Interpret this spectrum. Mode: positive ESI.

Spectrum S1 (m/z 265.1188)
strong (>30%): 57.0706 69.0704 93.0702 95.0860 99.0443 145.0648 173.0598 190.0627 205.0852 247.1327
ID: Likely Phenylacetylglutamine, NC(=O)CCC(NC(=O)Cc1ccccc1)C(=O)O (C13H16N2O4, [M+H]+). Class: Carboxylic acids and derivatives. This scan alone may not settle the call. Eluted at 4.0 min.
Peak assignments: 57.0706 C4H9+; 69.0704 C5H9+; 93.0702 C7H9+ (piece *Cc1ccccc1); 95.0860 C7H11+; 99.0443 C5H7O2+; 145.0648 C10H9O+; 173.0598 C11H9O2+ loss of C2H8N2O2; 190.0627 C11H10O3+•; 205.0852 C12H13O3+ loss of CH4N2O
Candidates for C13H16N2O4 [M+H]+, with the chance of each: Phenylacetylglutamine, NC(=O)CCC(NC(=O)Cc1ccccc1)C(=O)O 0.75; (2-phenylacetyl) (2S)-2,5-diamino-5-oxopentanoate, NC(=O)CCC(N)C(=O)OC(=O)Cc1ccccc1 0.03; other 0.22

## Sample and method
MS platform: Q Exactive Plus
Run type: pooled QC
Dataset: Swabbing Project Massive Documents data
Repository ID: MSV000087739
